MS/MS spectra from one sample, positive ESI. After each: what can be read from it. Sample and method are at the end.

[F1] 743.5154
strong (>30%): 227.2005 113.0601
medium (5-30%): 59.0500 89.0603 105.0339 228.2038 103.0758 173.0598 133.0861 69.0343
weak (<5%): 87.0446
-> Low-mass fragments fit 113.0601 C6H9O2+, 103.0758 C5H11O2+, 89.0603 C4H9O2+, 69.0343 C4H5O+, 59.0500 C3H7O+. Commonly read as 89.0603 (polyethylene glycol unit), though other structures fit. Elutes at 23.0 min.

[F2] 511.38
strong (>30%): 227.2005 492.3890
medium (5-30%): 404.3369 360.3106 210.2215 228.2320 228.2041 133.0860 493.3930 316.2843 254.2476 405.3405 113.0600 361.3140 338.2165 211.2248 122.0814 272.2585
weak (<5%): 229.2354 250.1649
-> Low-mass fragments fit 122.0814 C4H12NO3+, 113.0600 C6H9O2+. Elutes at 23.0 min.

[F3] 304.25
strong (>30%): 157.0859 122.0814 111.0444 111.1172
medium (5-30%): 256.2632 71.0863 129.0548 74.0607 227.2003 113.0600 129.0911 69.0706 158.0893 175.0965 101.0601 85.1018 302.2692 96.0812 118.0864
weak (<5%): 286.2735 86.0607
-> Low-mass fragments fit 122.0814 C4H12NO3+, 118.0864 C5H12NO2+, 111.1172 C8H15+, 101.0601 C5H9O2+, 96.0812 C6H10N+, 85.1018 C6H13+, 74.0607 C3H8NO+, 71.0863 C5H11+, 69.0706 C5H9+. Elutes at 23.0 min.

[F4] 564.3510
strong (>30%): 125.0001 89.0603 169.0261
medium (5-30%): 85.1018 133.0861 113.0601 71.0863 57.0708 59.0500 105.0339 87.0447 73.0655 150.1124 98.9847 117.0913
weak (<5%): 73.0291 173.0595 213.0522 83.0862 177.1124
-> Low-mass fragments fit 117.0913 C6H13O2+, 113.0601 C6H9O2+, 89.0603 C4H9O2+, 87.0447 C4H7O2+, 85.1018 C6H13+, 73.0655 C4H9O+, 71.0863 C5H11+, 59.0500 C3H7O+, 57.0708 C4H9+. Commonly read as 89.0603 (polyethylene glycol unit), though other structures fit. Elutes at 23.0 min.

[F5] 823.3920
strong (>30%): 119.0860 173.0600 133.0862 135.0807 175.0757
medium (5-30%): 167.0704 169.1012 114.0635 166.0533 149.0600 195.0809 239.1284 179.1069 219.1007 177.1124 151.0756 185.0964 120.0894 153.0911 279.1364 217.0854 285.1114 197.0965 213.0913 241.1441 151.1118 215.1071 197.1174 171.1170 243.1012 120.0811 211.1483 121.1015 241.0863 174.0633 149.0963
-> Low-mass fragments fit 121.1015 C9H13+, 120.0811 C8H10N+, 119.0860 C9H11+. Elutes at 23.0 min.

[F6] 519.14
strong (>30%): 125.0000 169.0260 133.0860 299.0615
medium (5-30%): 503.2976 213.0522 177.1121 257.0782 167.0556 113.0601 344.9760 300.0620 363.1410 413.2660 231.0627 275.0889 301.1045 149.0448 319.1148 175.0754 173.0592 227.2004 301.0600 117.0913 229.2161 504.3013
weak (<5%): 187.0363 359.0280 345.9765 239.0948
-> Reads as metal adduct ion. This scan alone may not settle the call. Elutes at 23.0 min.

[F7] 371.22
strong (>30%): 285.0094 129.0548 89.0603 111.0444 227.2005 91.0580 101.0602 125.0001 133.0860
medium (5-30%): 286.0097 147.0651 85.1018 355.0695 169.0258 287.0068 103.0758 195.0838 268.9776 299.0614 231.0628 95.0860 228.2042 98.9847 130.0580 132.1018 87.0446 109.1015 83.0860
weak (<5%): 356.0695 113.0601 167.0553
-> Low-mass fragments fit 169.0258 C6H5N2O4+, 111.0444 C6H7O2+, 109.1015 C8H13+, 103.0758 C5H11O2+, 101.0602 C5H9O2+, 95.0860 C7H11+, 89.0603 C4H9O2+, 87.0446 C4H7O2+, 85.1018 C6H13+, 83.0860 C6H11+. Commonly read as 89.0603 (polyethylene glycol unit), though other structures fit. Elutes at 23.0 min.

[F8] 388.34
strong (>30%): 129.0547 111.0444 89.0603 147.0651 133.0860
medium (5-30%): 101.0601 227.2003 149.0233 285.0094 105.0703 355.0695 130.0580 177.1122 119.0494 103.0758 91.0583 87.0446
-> Low-mass fragments fit 111.0444 C6H7O2+, 105.0703 C8H9+, 103.0758 C5H11O2+, 101.0601 C5H9O2+, 89.0603 C4H9O2+, 87.0446 C4H7O2+. Commonly read as 89.0603 (polyethylene glycol unit), though other structures fit. Elutes at 23.0 min.

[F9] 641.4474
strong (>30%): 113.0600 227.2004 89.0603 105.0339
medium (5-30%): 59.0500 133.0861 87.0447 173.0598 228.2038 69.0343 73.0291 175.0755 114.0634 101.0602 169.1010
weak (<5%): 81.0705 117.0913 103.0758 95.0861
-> Low-mass fragments fit 113.0600 C6H9O2+, 101.0602 C5H9O2+, 89.0603 C4H9O2+, 87.0447 C4H7O2+, 73.0291 C3H5O2+, 69.0343 C4H5O+, 59.0500 C3H7O+. Commonly read as 89.0603 (polyethylene glycol unit), though other structures fit. Elutes at 23.1 min.

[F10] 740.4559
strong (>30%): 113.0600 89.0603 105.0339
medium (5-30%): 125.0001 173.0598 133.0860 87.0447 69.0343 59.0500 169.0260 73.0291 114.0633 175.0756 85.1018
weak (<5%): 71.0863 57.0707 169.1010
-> Low-mass fragments fit 113.0600 C6H9O2+, 89.0603 C4H9O2+, 87.0447 C4H7O2+, 85.1018 C6H13+, 73.0291 C3H5O2+, 69.0343 C4H5O+, 59.0500 C3H7O+. Commonly read as 89.0603 (polyethylene glycol unit), though other structures fit. Elutes at 23.1 min.

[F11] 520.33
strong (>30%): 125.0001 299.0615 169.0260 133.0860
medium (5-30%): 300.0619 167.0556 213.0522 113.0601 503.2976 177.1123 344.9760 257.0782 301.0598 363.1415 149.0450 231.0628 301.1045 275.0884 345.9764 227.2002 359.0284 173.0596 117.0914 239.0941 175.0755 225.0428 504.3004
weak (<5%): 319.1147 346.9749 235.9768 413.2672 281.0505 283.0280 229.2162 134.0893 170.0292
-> Low-mass fragments fit 117.0914 C6H13O2+, 113.0601 C6H9O2+. Elutes at 23.1 min.

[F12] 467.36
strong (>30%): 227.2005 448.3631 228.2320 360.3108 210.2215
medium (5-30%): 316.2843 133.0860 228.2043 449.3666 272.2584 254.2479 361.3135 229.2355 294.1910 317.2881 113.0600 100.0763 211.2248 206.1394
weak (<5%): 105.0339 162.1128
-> Low-mass fragments fit 113.0600 C6H9O2+, 100.0763 C5H10NO+. Elutes at 23.1 min.

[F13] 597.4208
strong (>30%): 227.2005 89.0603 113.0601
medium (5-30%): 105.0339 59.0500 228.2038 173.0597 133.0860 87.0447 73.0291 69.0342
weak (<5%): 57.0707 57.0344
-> Low-mass fragments fit 113.0601 C6H9O2+, 89.0603 C4H9O2+, 87.0447 C4H7O2+, 73.0291 C3H5O2+, 69.0342 C4H5O+, 59.0500 C3H7O+. Commonly read as 89.0603 (polyethylene glycol unit), though other structures fit. Elutes at 23.1 min.

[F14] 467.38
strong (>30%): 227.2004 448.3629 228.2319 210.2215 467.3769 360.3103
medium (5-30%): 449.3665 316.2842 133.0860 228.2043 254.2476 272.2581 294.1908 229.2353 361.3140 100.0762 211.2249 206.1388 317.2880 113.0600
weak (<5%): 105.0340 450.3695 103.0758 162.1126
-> Low-mass fragments fit 113.0600 C6H9O2+, 100.0762 C5H10NO+. Elutes at 23.1 min.

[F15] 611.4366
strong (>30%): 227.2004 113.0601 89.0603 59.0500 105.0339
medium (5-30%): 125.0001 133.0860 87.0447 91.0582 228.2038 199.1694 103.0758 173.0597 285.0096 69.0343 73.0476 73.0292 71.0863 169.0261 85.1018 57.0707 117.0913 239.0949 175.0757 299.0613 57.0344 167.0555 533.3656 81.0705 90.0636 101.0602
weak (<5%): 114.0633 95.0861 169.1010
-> Low-mass fragments fit 117.0913 C6H13O2+, 113.0601 C6H9O2+, 103.0758 C5H11O2+, 101.0602 C5H9O2+, 89.0603 C4H9O2+, 87.0447 C4H7O2+, 85.1018 C6H13+, 81.0705 C6H9+, 73.0292 C3H5O2+, 71.0863 C5H11+, 69.0343 C4H5O+, 59.0500 C3H7O+, 57.0707 C4H9+, 57.0344 C3H5O+. Commonly read as 89.0603 (polyethylene glycol unit), though other structures fit. Elutes at 23.2 min.

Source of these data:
Organism: Theonella swinhoei
MS platform: Q Exactive
Preparation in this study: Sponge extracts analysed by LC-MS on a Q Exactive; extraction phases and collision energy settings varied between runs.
Title: Theonella swinhoei (white chemotype)
Accession: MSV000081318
